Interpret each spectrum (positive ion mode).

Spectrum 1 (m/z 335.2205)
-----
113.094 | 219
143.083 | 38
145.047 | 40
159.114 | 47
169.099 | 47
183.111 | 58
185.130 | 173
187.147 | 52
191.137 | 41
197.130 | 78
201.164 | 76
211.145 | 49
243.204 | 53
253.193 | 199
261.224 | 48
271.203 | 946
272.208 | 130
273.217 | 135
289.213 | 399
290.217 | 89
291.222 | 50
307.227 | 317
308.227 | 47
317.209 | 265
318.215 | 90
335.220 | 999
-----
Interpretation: C20H31O4+; most likely C20H30O4 as [M+H]+. No structure assigned. Estimated probability 0.76. tR 4.9 min.
Peak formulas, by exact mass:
m/z 113.094 C7H13O+
m/z 185.130 C14H17+
m/z 187.147 C14H19+
m/z 201.164 C15H21+
m/z 253.193 C19H25+ (loss of CH6O4)
m/z 271.203 C19H27O+ (loss of CH2O2 + H2O)
m/z 289.213 C19H29O2+ (loss of CH2O2)
m/z 307.227 C19H31O3+ (loss of CO)
m/z 317.209 C20H29O3+ (loss of H2O)
m/z 335.220 C20H31O4+ (precursor)
Ranked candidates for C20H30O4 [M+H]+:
CC(C)C12CCC3(CCC4C(C)(C(=O)O)CCCC4(C)C3=O)C1O2 (6%)
CC(C)C(=O)CCC1C(C=O)=CCC2C(C)(C(=O)O)CCCC12C (4%)
none of these (90%)

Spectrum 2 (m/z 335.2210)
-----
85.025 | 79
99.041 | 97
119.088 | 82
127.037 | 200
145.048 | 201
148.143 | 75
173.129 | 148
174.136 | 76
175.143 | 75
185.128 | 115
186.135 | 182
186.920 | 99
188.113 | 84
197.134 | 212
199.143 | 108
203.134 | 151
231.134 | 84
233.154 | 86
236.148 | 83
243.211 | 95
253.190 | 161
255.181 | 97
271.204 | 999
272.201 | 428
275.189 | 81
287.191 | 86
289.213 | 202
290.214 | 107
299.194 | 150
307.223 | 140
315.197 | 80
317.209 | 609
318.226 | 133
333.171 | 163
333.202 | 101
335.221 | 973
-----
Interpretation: C20H31O4+; most likely C20H30O4 as [M+H]+. No structure assigned. Estimated probability 0.81. tR 4.9 min.
Peak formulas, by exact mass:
m/z 127.037 C6H7O3+
m/z 145.048 C6H9O4+
m/z 233.154 C15H21O2+
m/z 243.211 C18H27+ (loss of C2H4O4)
m/z 271.204 C19H27O+ (loss of CH2O2 + H2O)
m/z 289.213 C19H29O2+ (loss of CH2O2)
m/z 307.223 C19H31O3+ (loss of CO)
m/z 317.209 C20H29O3+ (loss of H2O)
m/z 335.221 C20H31O4+ (precursor)

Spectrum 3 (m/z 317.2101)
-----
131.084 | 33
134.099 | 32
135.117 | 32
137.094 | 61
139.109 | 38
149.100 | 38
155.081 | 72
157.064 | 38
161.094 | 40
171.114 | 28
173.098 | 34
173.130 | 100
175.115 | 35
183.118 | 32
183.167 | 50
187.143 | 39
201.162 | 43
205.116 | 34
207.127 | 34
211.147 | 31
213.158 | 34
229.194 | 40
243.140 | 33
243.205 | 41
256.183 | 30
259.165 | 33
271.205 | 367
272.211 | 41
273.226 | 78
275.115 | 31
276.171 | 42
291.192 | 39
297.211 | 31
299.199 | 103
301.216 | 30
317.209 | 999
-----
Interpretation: C20H29O3+; most likely C20H28O3 as [M+H]+. No structure assigned. Estimated probability 0.82. tR 4.9 min.
Peak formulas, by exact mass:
m/z 131.084 C10H11+
m/z 135.117 C10H15+
m/z 137.094 C9H13O+
m/z 157.064 C11H9O+
m/z 183.118 C14H15+
m/z 201.162 C15H21+
m/z 211.147 C16H19+
m/z 229.194 C17H25+ (loss of C3H4O3)
m/z 243.140 C16H19O2+ (loss of C4H10O)
m/z 271.205 C19H27O+ (loss of CH2O2)
m/z 291.192 C18H27O3+ (loss of C2H2)
m/z 299.199 C20H27O2+ (loss of H2O)
m/z 317.209 C20H29O3+ (precursor)

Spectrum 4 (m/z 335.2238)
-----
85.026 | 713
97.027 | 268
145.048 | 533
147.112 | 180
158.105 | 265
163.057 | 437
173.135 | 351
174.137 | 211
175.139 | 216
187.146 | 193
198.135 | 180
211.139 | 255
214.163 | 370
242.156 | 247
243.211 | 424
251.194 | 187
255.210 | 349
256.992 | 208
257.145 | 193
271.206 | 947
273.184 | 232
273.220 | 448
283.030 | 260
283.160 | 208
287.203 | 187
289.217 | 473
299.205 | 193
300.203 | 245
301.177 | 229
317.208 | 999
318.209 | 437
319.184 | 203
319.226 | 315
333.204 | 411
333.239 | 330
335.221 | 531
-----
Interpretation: C20H31O4+; most likely C20H30O4 as [M+H]+. No structure assigned. tR 4.9 min.

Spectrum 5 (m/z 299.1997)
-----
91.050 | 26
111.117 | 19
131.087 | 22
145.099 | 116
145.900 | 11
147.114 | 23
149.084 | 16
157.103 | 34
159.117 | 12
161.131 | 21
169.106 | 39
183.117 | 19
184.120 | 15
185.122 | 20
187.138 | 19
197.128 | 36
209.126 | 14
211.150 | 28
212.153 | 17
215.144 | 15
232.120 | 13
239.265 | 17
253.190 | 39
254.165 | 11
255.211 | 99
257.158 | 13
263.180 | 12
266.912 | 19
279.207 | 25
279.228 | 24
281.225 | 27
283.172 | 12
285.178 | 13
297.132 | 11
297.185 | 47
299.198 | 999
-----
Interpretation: Ion formula probably C20H27O2+. tR 4.9 min.

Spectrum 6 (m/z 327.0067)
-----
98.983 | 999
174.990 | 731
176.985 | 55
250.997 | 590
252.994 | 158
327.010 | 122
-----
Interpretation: Ion formula probably C9H19Cl3O4P+. Estimated probability 0.80. tR 4.9 min.
Ranked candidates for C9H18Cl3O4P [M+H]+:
Tris(2-chloropropyl) phosphate, CC(Cl)COP(=O)(OCC(C)Cl)OCC(C)Cl (38%)
Tris(1-chloro-2-propyl)phosphate, CC(CCl)OP(=O)(OC(C)CCl)OC(C)CCl (17%)
bis(1-chloropropan-2-yl) 2-chloropropyl phosphate, CC(Cl)COP(=O)(OC(C)CCl)OC(C)CCl (6%)
1-chloropropan-2-yl bis(2-chloropropyl) phosphate, CC(Cl)COP(=O)(OCC(C)Cl)OC(C)CCl (4%)
Tris(3-chloropropyl) phosphate, O=P(OCCCCl)(OCCCCl)OCCCCl (4%)
none of these (31%)

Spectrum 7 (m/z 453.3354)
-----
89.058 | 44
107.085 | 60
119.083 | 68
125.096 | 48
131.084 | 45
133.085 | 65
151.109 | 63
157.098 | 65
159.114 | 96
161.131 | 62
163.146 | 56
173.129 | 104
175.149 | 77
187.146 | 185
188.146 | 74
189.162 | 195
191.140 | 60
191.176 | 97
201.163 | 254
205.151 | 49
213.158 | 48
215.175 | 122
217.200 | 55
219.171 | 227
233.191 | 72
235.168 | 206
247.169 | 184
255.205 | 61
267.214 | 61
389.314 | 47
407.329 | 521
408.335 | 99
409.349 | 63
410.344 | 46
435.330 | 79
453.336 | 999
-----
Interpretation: The ion is C30H45O3+. This scan alone may not settle the call. Estimated probability 0.96. tR 5.0 min.
Peak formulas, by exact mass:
m/z 107.085 C8H11+
m/z 125.096 C8H13O+
m/z 131.084 C10H11+
m/z 161.131 C12H17+
m/z 163.146 C12H19+
m/z 175.149 C13H19+
m/z 187.146 C14H19+
m/z 189.162 C14H21+
m/z 201.163 C15H21+
m/z 233.191 C16H25O+
m/z 235.168 C15H23O2+
m/z 247.169 C16H23O2+
m/z 407.329 C29H43O+ (loss of CH2O2)
m/z 409.349 C29H45O+ (loss of CO2)
m/z 435.330 C30H43O2+ (loss of H2O)
m/z 453.336 C30H45O3+ (precursor)
Ranked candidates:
C=C(C)C1CCC2(C(=O)O)CCC3(C)C(CCC4C5(C)CCC(=O)C(C)(C)C5C(O)CC43C)C12 as [M+H-H2O]+ (6%)
3-Oxo-12,18-ursadien-28-oic acid, CC1=C2C3=CCC4C5(C)CCC(=O)C(C)(C)C5CCC4(C)C3(C)CCC2(C(=O)O)CCC1C as [M+H]+ (5%)
Sculponeatic acid, CC1(C)C=C(CO)C2(C)C1CCC1(C)C2CC=C2C3C(O)C(C)(C)CCC3(C(=O)O)CCC21C as [M+H-H2O]+ (4%)
CC1(C)CCC2(C(=O)O)CCC3(C)C(=C2C1)C=CC1C2(C)CCC(=O)C(C)(C)C2CCC13C as [M+H]+ (3%)
none of these (82%)

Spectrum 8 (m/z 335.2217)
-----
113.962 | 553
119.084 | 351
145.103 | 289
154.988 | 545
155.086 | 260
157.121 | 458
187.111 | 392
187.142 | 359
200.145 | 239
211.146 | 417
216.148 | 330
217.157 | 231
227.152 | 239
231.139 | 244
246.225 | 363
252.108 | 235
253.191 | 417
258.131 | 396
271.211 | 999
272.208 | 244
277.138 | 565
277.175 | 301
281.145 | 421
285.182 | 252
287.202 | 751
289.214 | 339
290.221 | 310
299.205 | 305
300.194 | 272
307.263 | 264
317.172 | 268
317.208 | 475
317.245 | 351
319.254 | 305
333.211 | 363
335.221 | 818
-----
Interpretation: C20H31O4+; most likely C20H30O4 as [M+H]+. No structure assigned. Some main peaks are unassigned, so the spectrum may be mixed. tR 5.0 min.

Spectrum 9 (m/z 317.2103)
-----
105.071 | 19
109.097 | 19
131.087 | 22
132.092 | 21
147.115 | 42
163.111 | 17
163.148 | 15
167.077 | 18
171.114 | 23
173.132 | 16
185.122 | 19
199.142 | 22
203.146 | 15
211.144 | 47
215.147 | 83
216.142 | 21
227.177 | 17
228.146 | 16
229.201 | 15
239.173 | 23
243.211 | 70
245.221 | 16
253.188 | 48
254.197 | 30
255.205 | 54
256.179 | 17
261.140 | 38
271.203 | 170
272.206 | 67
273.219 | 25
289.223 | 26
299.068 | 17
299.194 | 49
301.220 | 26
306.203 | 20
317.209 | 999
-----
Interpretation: C20H29O3+; most likely C20H28O3 as [M+H]+. No structure assigned. tR 5.0 min.

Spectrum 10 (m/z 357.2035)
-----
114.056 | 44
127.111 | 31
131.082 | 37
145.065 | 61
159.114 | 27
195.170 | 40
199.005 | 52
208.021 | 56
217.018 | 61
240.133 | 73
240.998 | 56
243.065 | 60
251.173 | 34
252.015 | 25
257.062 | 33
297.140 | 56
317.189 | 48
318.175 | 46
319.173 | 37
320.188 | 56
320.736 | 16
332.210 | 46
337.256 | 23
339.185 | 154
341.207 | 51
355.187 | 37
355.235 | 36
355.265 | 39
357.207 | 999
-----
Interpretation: Ion formula probably C20H30NaO4+. This scan alone may not settle the call. tR 5.1 min.

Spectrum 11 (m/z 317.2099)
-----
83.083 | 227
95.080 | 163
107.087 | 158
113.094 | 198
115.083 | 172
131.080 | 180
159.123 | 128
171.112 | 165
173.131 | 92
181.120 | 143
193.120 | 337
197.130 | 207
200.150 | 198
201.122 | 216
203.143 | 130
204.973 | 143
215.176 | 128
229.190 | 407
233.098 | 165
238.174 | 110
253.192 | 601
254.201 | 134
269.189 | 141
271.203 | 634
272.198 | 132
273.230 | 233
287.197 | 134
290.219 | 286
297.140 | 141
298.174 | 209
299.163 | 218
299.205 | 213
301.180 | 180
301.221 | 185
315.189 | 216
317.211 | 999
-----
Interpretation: The ion is C20H29O3+. This scan alone may not settle the call. Some main peaks are unassigned, so the spectrum may be mixed. tR 5.1 min.

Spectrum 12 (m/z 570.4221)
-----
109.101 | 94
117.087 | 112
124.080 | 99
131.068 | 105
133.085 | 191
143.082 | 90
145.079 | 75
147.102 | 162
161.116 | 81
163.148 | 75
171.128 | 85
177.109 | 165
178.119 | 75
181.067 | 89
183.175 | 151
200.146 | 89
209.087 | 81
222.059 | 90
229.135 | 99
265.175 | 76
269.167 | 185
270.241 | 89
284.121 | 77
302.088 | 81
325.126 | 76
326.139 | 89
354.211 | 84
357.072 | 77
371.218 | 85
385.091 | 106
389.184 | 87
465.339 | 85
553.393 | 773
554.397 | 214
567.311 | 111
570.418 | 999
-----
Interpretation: Losses from the precursor: NH3 to 553.393. tR 5.1 min.

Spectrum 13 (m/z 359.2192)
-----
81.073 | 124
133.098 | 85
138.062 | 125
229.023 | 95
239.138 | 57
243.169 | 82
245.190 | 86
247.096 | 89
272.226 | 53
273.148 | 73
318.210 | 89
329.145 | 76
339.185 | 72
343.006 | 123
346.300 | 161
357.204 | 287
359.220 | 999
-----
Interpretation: Ion formula probably C20H32NaO4+. This scan alone may not settle the call. tR 5.1 min.

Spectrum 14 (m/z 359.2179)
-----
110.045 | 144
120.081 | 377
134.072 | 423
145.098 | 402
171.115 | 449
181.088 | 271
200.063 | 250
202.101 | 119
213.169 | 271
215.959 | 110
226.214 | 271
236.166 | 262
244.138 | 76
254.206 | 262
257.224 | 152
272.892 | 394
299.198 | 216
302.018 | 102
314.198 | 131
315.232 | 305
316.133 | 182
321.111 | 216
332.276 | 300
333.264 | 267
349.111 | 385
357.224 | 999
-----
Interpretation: Losses from the precursor: CH3NO to 314.198, C2H4O2 to 299.198. tR 5.1 min.

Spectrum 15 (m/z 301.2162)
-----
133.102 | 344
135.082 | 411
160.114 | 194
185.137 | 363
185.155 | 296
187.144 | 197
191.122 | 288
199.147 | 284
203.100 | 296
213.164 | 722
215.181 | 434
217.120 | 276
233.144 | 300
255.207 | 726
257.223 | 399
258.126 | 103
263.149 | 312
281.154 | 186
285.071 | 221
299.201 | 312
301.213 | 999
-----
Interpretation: Ion formula probably C20H29O2+. tR 5.2 min.

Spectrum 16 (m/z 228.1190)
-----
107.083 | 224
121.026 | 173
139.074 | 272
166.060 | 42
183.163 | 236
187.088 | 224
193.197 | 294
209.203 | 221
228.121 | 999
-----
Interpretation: Ion formula probably C9H19NNaO4+. Another ion of the same compound would help confirm this. tR 5.2 min.

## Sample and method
Organism or sample type: Homo sapiens
MS platform: maXis
Preparation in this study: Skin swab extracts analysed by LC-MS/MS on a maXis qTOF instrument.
Material: skin swab extract
Study: skin swabs
MassIVE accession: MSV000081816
